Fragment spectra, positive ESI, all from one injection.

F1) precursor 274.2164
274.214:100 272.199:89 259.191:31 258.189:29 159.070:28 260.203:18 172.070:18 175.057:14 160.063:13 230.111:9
Composition C18H28NO+; not identified further. This scan alone may not settle the call. Eluted at 6.2 min.

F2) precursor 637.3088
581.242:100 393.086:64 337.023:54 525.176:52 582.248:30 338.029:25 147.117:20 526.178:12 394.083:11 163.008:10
Best ion formula, uncertain: C33H51O8P2+. Confidence 0.58. Eluted at 6.2 min.
Annotated peaks: m/z 581.242 C29H43O8P2+ | m/z 525.176 C25H35O8P2+ | m/z 393.086 C15H23O8P2+ | m/z 147.117 C11H15+
Chance of each structure for C33H50O8P2 [M+H]+: CC(C)(C)c1ccc(OP2(=O)OCC3(CO2)COP(=O)(Oc2ccc(C(C)(C)C)cc2C(C)(C)C)OC3)c(C(C)(C)C)c1 (0.47) | something else (0.53)

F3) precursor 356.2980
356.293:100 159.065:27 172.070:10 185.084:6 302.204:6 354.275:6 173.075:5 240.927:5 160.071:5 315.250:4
Composition C24H38NO+; not identified further. This scan alone may not settle the call. Eluted at 6.3 min.

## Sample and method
Organism: Pseudomonas aeruginosa
Acquired on: microTOF LC
Preparation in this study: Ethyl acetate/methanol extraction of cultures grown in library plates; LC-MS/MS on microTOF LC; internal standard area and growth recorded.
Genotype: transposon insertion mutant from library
Strain: PA14
Extract: ethyl acetate/methanol
Data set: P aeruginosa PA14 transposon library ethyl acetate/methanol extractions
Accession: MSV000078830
